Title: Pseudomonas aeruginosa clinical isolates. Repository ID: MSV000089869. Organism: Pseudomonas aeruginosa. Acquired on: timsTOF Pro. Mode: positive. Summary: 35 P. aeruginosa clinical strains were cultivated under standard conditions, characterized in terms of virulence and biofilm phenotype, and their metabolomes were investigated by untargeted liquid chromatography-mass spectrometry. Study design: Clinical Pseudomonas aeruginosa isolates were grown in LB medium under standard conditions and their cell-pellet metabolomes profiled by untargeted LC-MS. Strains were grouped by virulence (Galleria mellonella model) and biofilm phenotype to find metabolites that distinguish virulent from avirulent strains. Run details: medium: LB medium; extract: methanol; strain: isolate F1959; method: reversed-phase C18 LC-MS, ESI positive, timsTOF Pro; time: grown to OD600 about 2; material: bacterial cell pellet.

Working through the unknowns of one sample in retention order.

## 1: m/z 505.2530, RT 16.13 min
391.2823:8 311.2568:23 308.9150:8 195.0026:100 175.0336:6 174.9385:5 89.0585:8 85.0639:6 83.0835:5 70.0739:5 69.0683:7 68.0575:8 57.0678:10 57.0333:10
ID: A weak lead: LPG 16:1, C22H43O9P, [M+Na]+. Confidence 0.62.
Peak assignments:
57.0333 C3H5O+
85.0639 C5H9O+
195.0026 C3H9NaO6P+

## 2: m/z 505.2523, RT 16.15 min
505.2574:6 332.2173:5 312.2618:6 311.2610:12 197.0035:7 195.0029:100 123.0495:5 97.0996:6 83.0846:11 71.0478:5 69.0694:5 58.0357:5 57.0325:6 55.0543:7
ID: A weak lead: LPG 16:1, C22H43O9P, [M+Na]+. Confidence 0.54.
Peak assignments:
55.0543 C4H7+
69.0694 C5H9+
195.0029 C3H9NaO6P+
505.2574 precursor

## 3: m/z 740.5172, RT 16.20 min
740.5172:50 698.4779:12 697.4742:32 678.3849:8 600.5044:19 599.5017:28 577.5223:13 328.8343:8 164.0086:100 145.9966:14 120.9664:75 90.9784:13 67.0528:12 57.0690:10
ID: Likely the lipid PE 34:1 (C39H76NO8P, [M+Na]+). Another ion of the same compound would help confirm this. Confidence 0.72.
Peak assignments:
57.0690 C4H9+
90.9784 C3NaO2+
164.0086 C2H8NNaO4P+
577.5223 C37H69O4+
599.5017 C37H68NaO4+
740.5172 precursor

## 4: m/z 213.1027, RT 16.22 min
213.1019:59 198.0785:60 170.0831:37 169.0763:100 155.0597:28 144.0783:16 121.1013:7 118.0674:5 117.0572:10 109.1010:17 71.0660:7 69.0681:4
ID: [M+H]+ of C13H12N2O, probably Harmine, COc1ccc2c(c1)[nH]c1c(C)nccc12. Likely class: Harmala alkaloids. Confidence 0.86.
Ranked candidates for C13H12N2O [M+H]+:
86% Harmine, COc1ccc2c(c1)[nH]c1c(C)nccc12
14% other
Peak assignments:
155.0597 C10H7N2+ (loss of C3H6O)
169.0763 C11H9N2+ (loss of C2H4O)
170.0831 C11H10N2+•
198.0785 C12H10N2O+•
213.1019 precursor

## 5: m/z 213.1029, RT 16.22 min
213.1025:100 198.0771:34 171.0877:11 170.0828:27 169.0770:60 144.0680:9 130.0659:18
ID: [M+H]+ of C13H12N2O, probably Harmine, COc1ccc2c(c1)[nH]c1c(C)nccc12. Likely class: Harmala alkaloids. Confidence 0.85.
Ranked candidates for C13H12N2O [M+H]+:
85% Harmine, COc1ccc2c(c1)[nH]c1c(C)nccc12
15% other
Peak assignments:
130.0659 C9H8N+ (loss of C4H5NO)
144.0680 C9H8N2+•
169.0770 C11H9N2+ (loss of C2H4O)
213.1025 precursor

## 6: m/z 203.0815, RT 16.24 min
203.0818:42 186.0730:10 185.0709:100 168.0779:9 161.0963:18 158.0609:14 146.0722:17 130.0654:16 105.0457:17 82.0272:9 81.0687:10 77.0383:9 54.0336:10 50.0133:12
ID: [M+H]+ of C11H10N2O2; best candidate, uncertain: Vasicinone, O=c1c2ccccc2nc2n1CCC2O. Likely class: Diazanaphthalenes. Confidence 0.61.
Ranked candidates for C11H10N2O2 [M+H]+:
61% Vasicinone, O=c1c2ccccc2nc2n1CCC2O
39% other
Peak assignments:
54.0336 C3H4N+
77.0383 C6H5+
105.0457 C6H5N2+ (loss of C5H6O2)
130.0654 C9H8N+ (loss of C2H3NO2)
146.0722 C10H10O+•
158.0609 C10H8NO+ (loss of CH3NO)
185.0709 C11H9N2O+ (loss of H2O)
203.0818 precursor

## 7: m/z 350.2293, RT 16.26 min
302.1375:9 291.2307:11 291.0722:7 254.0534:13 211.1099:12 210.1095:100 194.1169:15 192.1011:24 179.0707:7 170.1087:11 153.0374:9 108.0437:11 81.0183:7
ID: Ion formula probably C18H33NNaO4+. A better scan would help confirm this. Confidence 0.77.
Peak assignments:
81.0183 CH5O4+
108.0437 C6H6NO+
170.1087 C13H14+•
179.0707 C10H11O3+
194.1169 C11H16NO2+
210.1095 C9H17NNaO3+
291.2307 C17H32NaO2+ (loss of CHNO2)

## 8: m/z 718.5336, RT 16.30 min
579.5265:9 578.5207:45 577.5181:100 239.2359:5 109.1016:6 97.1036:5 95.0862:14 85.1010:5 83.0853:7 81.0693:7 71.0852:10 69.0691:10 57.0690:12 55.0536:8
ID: Ion formula probably C39H77NO8P+. Likely class: Glycerophospholipids. A better scan would help confirm this. Confidence 0.80.
Peak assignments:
55.0536 C4H7+
57.0690 C4H9+
69.0691 C5H9+
71.0852 C5H11+
81.0693 C6H9+
83.0853 C6H11+
85.1010 C6H13+
95.0862 C7H11+
109.1016 C8H13+
577.5181 C37H69O4+

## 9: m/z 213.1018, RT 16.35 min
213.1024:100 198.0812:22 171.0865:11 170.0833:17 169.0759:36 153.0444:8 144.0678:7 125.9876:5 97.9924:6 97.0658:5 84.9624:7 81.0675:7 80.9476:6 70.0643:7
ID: Ion C13H13N2O+, likely [M+H]+ of C13H12N2O; structure open. A better scan would help confirm this. Confidence 0.87.
Ranked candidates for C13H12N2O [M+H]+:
35% Harmine, COc1ccc2c(c1)[nH]c1c(C)nccc12
6% 6-Methoxyharman, COc1ccc2[nH]c3c(C)nccc3c2c1
59% other
Peak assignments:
70.0643 C4H8N+
97.0658 C6H9O+
144.0678 C9H8N2+•
169.0759 C11H9N2+ (loss of C2H4O)
170.0833 C11H10N2+•
213.1024 precursor

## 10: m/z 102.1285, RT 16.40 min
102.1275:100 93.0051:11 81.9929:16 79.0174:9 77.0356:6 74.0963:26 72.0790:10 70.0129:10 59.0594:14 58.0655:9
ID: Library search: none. No formula scored well. Mass differences fit C2H4 to 74.0963. Low-mass fragments fit 74.0963 C4H12N+, 58.0655 C3H8N+.

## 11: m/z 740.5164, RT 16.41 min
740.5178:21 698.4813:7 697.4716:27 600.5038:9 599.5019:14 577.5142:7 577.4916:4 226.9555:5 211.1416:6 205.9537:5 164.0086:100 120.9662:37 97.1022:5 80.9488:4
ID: A weak lead: PE 34:1, C39H76NO8P, [M+Na]+. A better scan would help confirm this. Confidence 0.69.
Peak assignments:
97.1022 C7H13+
164.0086 C2H8NNaO4P+
599.5019 C37H68NaO4+
740.5178 precursor

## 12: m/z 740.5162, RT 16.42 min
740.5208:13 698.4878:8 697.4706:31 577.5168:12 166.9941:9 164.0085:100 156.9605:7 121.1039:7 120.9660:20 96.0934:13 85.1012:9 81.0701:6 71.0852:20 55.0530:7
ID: A weak lead: PE 34:1, C39H76NO8P, [M+Na]+. A better scan would help confirm this. Confidence 0.68.
Peak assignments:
71.0852 C5H11+
81.0701 C6H9+
85.1012 C6H13+
164.0085 C2H8NNaO4P+
740.5208 precursor

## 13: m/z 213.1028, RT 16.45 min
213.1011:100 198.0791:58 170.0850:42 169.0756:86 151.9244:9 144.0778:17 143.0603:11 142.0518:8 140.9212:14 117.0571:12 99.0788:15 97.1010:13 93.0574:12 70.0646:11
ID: [M+H]+ of C13H12N2O, probably Harmine, COc1ccc2c(c1)[nH]c1c(C)nccc12. Likely class: Harmala alkaloids. Confidence 0.83.
Ranked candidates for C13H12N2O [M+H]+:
83% Harmine, COc1ccc2c(c1)[nH]c1c(C)nccc12
17% other
Peak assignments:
70.0646 C4H8N+
93.0574 C6H7N+•
117.0571 C8H7N+•
143.0603 C9H7N2+ (loss of C4H6O)
169.0756 C11H9N2+ (loss of C2H4O)
198.0791 C12H10N2O+•
213.1011 precursor

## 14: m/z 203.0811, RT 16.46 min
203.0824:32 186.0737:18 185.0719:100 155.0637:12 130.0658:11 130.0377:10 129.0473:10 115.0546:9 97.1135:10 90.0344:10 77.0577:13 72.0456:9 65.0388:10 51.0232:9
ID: [M+H]+ of C11H10N2O2; best candidate, uncertain: Vasicinone, O=c1c2ccccc2nc2n1CCC2O. Likely class: Diazanaphthalenes. Confidence 0.56.
Ranked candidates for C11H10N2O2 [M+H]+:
56% Vasicinone, O=c1c2ccccc2nc2n1CCC2O
44% other
Peak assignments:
51.0232 C4H3+
65.0388 C5H5+
90.0344 C6H4N+
115.0546 C9H7+ (loss of C2H4N2O2)
130.0658 C9H8N+ (loss of C2H3NO2)
185.0719 C11H9N2O+ (loss of H2O)
203.0824 precursor

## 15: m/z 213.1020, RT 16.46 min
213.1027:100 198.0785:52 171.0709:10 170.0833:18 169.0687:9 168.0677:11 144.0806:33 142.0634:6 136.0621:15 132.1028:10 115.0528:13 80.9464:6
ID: [M+H]+ of C13H12N2O; best candidate, uncertain: Harmine, COc1ccc2c(c1)[nH]c1c(C)nccc12. Confidence 0.52.
Ranked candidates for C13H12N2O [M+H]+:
52% Harmine, COc1ccc2c(c1)[nH]c1c(C)nccc12
4% 6-Methoxyharman, COc1ccc2[nH]c3c(C)nccc3c2c1
44% other
Peak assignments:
144.0806 C10H10N+ (loss of C3H3NO)
168.0677 C11H8N2+•
170.0833 C11H10N2+•
198.0785 C12H10N2O+•
213.1027 precursor

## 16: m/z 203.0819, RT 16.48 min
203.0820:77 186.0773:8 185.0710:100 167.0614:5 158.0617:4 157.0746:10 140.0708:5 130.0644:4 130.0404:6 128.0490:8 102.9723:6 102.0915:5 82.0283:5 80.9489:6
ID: [M+H]+ of C11H10N2O2, probably Vasicinone, O=c1c2ccccc2nc2n1CCC2O. Likely class: Diazanaphthalenes. A better scan would help confirm this. Confidence 0.83.
Ranked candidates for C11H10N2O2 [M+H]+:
83% Vasicinone, O=c1c2ccccc2nc2n1CCC2O
17% other
Peak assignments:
82.0283 C4H4NO+
128.0490 C9H6N+ (loss of C2H5NO2)
130.0644 C9H8N+ (loss of C2H3NO2)
167.0614 C11H7N2+ (loss of 2 H2O)
185.0710 C11H9N2O+ (loss of H2O)
203.0820 precursor

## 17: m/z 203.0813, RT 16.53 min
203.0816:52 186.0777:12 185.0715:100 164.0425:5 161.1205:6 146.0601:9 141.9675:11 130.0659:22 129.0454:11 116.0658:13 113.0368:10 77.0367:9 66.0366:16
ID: [M+H]+ of C11H10N2O2, probably Vasicinone, O=c1c2ccccc2nc2n1CCC2O. Likely class: Diazanaphthalenes. A better scan would help confirm this. Confidence 0.83.
Ranked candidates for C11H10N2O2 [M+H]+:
83% Vasicinone, O=c1c2ccccc2nc2n1CCC2O
17% other
Peak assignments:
129.0454 C8H5N2+ (loss of C3H6O2)
130.0659 C9H8N+ (loss of C2H3NO2)
146.0601 C9H8NO+ (loss of C2H3NO)
185.0715 C11H9N2O+ (loss of H2O)
203.0816 precursor

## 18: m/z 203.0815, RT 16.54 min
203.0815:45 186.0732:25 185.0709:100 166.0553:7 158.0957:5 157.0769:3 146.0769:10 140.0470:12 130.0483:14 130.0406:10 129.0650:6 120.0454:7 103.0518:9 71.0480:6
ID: [M+H]+ of C11H10N2O2, probably Vasicinone, O=c1c2ccccc2nc2n1CCC2O. Likely class: Diazanaphthalenes. A better scan would help confirm this. Confidence 0.81.
Ranked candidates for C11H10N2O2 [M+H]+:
81% Vasicinone, O=c1c2ccccc2nc2n1CCC2O
19% other
Peak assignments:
120.0454 C7H6NO+ (loss of C4H5NO)
130.0406 C9H6O+•
185.0709 C11H9N2O+ (loss of H2O)
203.0815 precursor

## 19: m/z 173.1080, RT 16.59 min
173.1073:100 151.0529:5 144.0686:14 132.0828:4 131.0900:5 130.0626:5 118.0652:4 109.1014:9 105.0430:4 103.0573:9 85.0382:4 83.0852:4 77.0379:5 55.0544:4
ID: Ion formula probably C11H13N2+.

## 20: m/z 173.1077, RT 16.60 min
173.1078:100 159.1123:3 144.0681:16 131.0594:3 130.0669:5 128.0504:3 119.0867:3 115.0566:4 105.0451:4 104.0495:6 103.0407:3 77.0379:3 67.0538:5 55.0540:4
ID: Ion formula probably C11H13N2+. Confidence 0.88.
Peak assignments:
55.0540 C4H7+
67.0538 C5H7+
77.0379 C6H5+ (loss of C5H8N2)
104.0495 C7H6N+ (loss of C4H7N)
105.0451 C6H5N2+ (loss of C5H8)
128.0504 C9H6N+ (loss of C2H7N)
144.0681 C9H8N2+•
173.1078 precursor

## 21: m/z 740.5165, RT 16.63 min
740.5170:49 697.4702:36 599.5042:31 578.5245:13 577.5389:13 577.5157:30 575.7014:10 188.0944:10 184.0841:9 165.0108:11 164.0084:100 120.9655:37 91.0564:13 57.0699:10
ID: A weak lead: PE 34:1, C39H76NO8P, [M+Na]+. Another ion of the same compound would help confirm this. Confidence 0.56.
Peak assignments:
57.0699 C4H9+
164.0084 C2H8NNaO4P+
577.5157 C35H70NaO4+
740.5170 precursor

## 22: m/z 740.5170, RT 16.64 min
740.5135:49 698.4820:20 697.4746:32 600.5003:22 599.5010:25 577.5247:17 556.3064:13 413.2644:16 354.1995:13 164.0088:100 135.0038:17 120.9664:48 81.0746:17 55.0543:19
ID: A weak lead: PE 34:1, C39H76NO8P, [M+Na]+. Another ion of the same compound would help confirm this. Confidence 0.66.
Peak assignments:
55.0543 C4H7+
164.0088 C2H8NNaO4P+
599.5010 C37H68NaO4+
600.5003 C38H66NO4+
740.5135 precursor

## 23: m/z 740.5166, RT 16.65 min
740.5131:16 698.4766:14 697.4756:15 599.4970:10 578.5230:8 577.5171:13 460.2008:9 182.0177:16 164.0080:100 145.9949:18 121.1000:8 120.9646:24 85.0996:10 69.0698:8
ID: A weak lead: PE 34:1, C39H76NO8P, [M+Na]+. Another ion of the same compound would help confirm this. Confidence 0.64.
Peak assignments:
69.0698 C5H9+
164.0080 C2H8NNaO4P+
697.4756 C37H71NaO8P+ (loss of C2H5N)
698.4766 C36H70NNaO8P+ (loss of C3H6)
740.5131 precursor

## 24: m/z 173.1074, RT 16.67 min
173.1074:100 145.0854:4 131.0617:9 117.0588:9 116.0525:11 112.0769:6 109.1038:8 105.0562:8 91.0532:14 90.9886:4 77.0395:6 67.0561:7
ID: Ion formula probably C11H13N2+.

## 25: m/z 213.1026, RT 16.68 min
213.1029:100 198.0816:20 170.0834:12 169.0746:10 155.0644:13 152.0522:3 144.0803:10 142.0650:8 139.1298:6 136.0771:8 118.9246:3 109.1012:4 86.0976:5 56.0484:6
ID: Ion C13H13N2O+, likely [M+H]+ of C13H12N2O; structure open.

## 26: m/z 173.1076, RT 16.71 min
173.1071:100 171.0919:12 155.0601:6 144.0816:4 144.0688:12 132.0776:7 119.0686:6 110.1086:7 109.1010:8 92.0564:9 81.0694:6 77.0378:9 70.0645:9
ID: Ion formula probably C11H13N2+.

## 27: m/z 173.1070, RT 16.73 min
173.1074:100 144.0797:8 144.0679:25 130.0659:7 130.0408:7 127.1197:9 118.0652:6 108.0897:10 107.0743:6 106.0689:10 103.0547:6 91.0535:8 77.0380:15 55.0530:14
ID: Composition C11H13N2+; not identified further.

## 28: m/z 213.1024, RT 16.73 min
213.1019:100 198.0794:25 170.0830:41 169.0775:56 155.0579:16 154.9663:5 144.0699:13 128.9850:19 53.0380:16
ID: Composition C13H13N2O+; not identified further. A better scan would help confirm this.

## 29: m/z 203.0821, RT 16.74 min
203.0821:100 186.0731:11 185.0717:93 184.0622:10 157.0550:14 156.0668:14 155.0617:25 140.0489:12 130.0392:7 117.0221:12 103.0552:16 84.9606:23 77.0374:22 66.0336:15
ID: [M+H]+ of C11H10N2O2; best candidate, uncertain: Vasicinone, O=c1c2ccccc2nc2n1CCC2O. Likely class: Diazanaphthalenes. Confidence 0.56.
Ranked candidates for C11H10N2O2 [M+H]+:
56% Vasicinone, O=c1c2ccccc2nc2n1CCC2O
44% other
Peak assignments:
66.0336 C4H4N+
103.0552 C8H7+
140.0489 C10H6N+ (loss of CH5NO2)
185.0717 C11H9N2O+ (loss of H2O)
203.0821 precursor
